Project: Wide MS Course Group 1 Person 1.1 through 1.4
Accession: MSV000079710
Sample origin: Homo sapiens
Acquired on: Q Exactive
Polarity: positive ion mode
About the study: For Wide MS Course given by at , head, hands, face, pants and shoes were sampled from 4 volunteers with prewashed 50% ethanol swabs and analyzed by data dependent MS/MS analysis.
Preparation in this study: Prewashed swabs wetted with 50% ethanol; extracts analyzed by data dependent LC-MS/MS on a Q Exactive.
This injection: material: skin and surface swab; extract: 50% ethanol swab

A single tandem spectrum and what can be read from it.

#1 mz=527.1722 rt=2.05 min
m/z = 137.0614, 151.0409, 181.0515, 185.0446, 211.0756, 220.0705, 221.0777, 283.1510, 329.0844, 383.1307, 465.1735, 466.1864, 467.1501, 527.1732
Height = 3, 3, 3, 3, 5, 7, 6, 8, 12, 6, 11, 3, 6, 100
label = -, -, -, C8H9O5+, C14H11O2+, C10H13NaO4+•, C10H14NaO4+, C13H24NaO5+, C12H18NaO9+, C16H24NaO9+, C21H30NaO10+ (loss of CH2O3), -, -, C22H32NaO13+ precursor
ID: C22H32NaO13+; most likely C22H32O13 as [M+Na]+. No structure assigned.
Possible structures for C22H32O13 [M+Na]+ (probability): COc1cc(CC(O)CO)ccc1OC1OC(COC(=O)CC(C)(O)CC(=O)O)C(O)C(O)C1O (in silico) 13%; something else 87%
